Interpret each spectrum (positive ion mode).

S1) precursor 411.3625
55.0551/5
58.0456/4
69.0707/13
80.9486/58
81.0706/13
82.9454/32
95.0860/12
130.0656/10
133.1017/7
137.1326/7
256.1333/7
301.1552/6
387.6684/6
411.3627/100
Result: Tentative composition C29H47O+. Another ion of the same compound would help confirm this. RT = 128 s

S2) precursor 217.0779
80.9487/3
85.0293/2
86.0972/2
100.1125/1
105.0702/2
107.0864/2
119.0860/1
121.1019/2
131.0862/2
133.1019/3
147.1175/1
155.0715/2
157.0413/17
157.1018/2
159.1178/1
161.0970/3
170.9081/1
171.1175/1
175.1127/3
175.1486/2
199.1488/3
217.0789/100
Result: Tentative composition C13H14OP+. RT = 130 s

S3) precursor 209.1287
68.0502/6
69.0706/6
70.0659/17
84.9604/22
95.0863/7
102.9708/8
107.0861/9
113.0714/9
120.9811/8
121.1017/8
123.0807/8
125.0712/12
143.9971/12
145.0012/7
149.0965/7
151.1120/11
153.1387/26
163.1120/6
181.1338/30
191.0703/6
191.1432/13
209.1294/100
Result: Tentative composition C11H17N2O2+. This spectrum alone may not be enough to confirm it. Estimated probability 0.61. RT = 131 s.
Annotated peaks: 209.1294 = C11H17N2O2+ precursor | 181.1338 = C10H17N2O+ loss of CO | 153.1387 = C9H17N2+ loss of C2O2 | 151.1120 = C10H15O+ loss of CH2N2O | 149.0965 = C10H13O+ loss of CH4N2O | 125.0712 = C6H9N2O+ loss of C5H8O | 123.0807 = C8H11O+ loss of C3H6N2O | 121.1017 = C9H13+ loss of C2H4N2O2 | 113.0714 = C5H9N2O+ loss of C6H8O | 107.0861 = C8H11+ loss of C3H6N2O2 | 95.0863 = C7H11+ loss of C4H6N2O2 | 70.0659 = C4H8N+ loss of C7H9NO2 | 69.0706 = C5H9+ loss of C6H8N2O2 | 68.0502 = C4H6N+ loss of C7H11NO2

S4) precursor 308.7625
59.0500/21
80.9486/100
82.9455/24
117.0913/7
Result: Reads as inorganic or metal-containing ion. Estimated probability 0.80. RT = 133 s

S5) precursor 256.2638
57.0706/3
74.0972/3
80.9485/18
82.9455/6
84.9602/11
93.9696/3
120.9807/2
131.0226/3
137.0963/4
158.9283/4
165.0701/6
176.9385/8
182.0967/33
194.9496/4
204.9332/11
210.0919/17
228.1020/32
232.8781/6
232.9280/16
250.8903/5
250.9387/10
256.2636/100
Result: Tentative composition C16H34NO+. This spectrum alone may not be enough to confirm it. Much of the strong signal is not assigned to this ion. RT = 137 s

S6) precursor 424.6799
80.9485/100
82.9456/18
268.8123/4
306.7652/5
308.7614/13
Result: Reads as inorganic or metal-containing ion. Estimated probability 0.80. RT = 139 s

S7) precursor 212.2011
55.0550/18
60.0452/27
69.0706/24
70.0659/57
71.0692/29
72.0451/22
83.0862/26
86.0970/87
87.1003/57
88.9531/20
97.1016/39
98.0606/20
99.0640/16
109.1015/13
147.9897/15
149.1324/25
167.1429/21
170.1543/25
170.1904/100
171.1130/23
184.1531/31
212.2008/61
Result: Likely formula C13H25NO ([M+H]+, ion C13H26NO+). Estimated probability 0.79. RT = 143 s.
Structure candidates for C13H25NO [M+H]+, most likely first: N-undec-10-enylacetamide, C=CCCCCCCCCCNC(C)=O: 0.43 | none of these: 0.57
Annotated peaks: 212.2008 = C13H26NO+ precursor | 170.1904 = C11H24N+ loss of C2H2O | 170.1543 = C10H20NO+ loss of C3H6 | 167.1429 = C11H19O+ loss of C2H7N | 149.1324 = C11H17+ loss of C2H9NO | 109.1015 = C8H13+ loss of C5H13NO | 98.0606 = C5H8NO+ loss of C8H18 | 97.1016 = C7H13+ loss of C6H13NO | 86.0970 = C5H12N+ loss of C8H14O | 83.0862 = C6H11+ loss of C7H15NO | 72.0451 = C3H6NO+ loss of C10H20 | 70.0659 = C4H8N+ loss of C9H18O | 69.0706 = C5H9+ loss of C8H17NO | 60.0452 = C2H6NO+ loss of C11H20 | 55.0550 = C4H7+ loss of C9H19NO

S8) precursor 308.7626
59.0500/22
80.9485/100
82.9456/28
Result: Reads as inorganic or metal-containing ion. Estimated probability 0.80. RT = 147 s

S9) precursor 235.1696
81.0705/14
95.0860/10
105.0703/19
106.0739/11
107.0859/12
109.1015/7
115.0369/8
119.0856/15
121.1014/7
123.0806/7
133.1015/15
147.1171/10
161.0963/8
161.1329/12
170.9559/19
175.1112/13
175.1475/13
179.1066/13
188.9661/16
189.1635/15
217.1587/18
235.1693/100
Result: The ion is C15H23O2+. Estimated probability 1.00. RT = 149 s.
Annotated peaks: 235.1693 = C15H23O2+ precursor | 217.1587 = C15H21O+ loss of H2O | 189.1635 = C14H21+ loss of CH2O2 | 179.1066 = C11H15O2+ loss of C4H8 | 175.1112 = C12H15O+ loss of C3H8O | 161.1329 = C12H17+ loss of C3H6O2 | 161.0963 = C11H13O+ loss of C4H10O | 147.1171 = C11H15+ loss of C4H8O2 | 133.1015 = C10H13+ loss of C5H10O2 | 123.0806 = C8H11O+ loss of C7H12O | 121.1014 = C9H13+ loss of C6H10O2 | 119.0856 = C9H11+ loss of C6H12O2 | 109.1015 = C8H13+ loss of C7H10O2 | 107.0859 = C8H11+ loss of C7H12O2 | 105.0703 = C8H9+ loss of C7H14O2 | 95.0860 = C7H11+ loss of C8H12O2 | 81.0705 = C6H9+ loss of C9H14O2

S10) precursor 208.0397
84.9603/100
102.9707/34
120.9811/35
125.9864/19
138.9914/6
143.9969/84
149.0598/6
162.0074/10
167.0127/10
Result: Reads as calcium adduct ion (CaC7H10N3O2+). Estimated probability 0.80. RT = 150 s

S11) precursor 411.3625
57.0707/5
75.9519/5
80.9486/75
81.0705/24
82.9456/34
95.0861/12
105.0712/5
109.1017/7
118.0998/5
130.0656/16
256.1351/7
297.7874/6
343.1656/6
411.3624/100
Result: Tentative composition C29H47O+. Another ion of the same compound would help confirm this. RT = 151 s

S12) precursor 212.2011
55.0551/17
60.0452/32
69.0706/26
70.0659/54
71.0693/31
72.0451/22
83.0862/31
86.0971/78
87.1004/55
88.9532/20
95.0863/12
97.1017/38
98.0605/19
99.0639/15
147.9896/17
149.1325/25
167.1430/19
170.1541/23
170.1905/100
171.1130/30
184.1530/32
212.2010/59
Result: Likely formula C13H25NO ([M+H]+, ion C13H26NO+). Estimated probability 0.79. RT = 154 s.
Structure candidates for C13H25NO [M+H]+, most likely first: N-undec-10-enylacetamide, C=CCCCCCCCCCNC(C)=O: 0.43 | none of these: 0.57
Annotated peaks: 212.2010 = C13H26NO+ precursor | 170.1905 = C11H24N+ loss of C2H2O | 170.1541 = C10H20NO+ loss of C3H6 | 167.1430 = C11H19O+ loss of C2H7N | 149.1325 = C11H17+ loss of C2H9NO | 98.0605 = C5H8NO+ loss of C8H18 | 97.1017 = C7H13+ loss of C6H13NO | 95.0863 = C7H11+ loss of C6H15NO | 86.0971 = C5H12N+ loss of C8H14O | 83.0862 = C6H11+ loss of C7H15NO | 72.0451 = C3H6NO+ loss of C10H20 | 70.0659 = C4H8N+ loss of C9H18O | 69.0706 = C5H9+ loss of C8H17NO | 60.0452 = C2H6NO+ loss of C11H20 | 55.0551 = C4H7+ loss of C9H19NO

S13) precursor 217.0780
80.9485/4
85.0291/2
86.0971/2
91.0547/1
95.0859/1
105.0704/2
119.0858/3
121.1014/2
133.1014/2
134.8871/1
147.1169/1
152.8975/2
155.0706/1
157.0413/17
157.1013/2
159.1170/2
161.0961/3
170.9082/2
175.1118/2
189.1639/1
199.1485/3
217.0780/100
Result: By mass alone: 157.1013 C12H13+, 155.0706 C8H11O3+, 105.0704 C8H9+, 91.0547 C7H7+, 86.0971 C5H12N+. RT = 154 s

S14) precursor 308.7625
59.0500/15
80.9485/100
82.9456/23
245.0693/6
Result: Reads as inorganic or metal-containing ion. Estimated probability 0.80. RT = 159 s

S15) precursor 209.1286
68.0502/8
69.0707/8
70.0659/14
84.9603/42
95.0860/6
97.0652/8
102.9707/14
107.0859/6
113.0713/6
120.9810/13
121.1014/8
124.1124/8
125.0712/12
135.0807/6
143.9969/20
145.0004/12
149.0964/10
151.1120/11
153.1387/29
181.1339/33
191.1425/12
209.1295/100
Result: Tentative composition C11H17N2O2+. This spectrum alone may not be enough to confirm it. Estimated probability 0.64. RT = 162 s.
Annotated peaks: 209.1295 = C11H17N2O2+ precursor | 181.1339 = C10H17N2O+ loss of CO | 153.1387 = C9H17N2+ loss of C2O2 | 151.1120 = C10H15O+ loss of CH2N2O | 149.0964 = C10H13O+ loss of CH4N2O | 135.0807 = C9H11O+ loss of C2H6N2O | 125.0712 = C6H9N2O+ loss of C5H8O | 124.1124 = C8H14N+ loss of C3H3NO2 | 121.1014 = C9H13+ loss of C2H4N2O2 | 113.0713 = C5H9N2O+ loss of C6H8O | 107.0859 = C8H11+ loss of C3H6N2O2 | 97.0652 = C6H9O+ loss of C5H8N2O | 95.0860 = C7H11+ loss of C4H6N2O2 | 70.0659 = C4H8N+ loss of C7H9NO2 | 69.0707 = C5H9+ loss of C6H8N2O2 | 68.0502 = C4H6N+ loss of C7H11NO2

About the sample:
Acquired on: Q Exactive
This injection: run type: standard; material: phenylalanine-conjugated bile acid standard
Dataset: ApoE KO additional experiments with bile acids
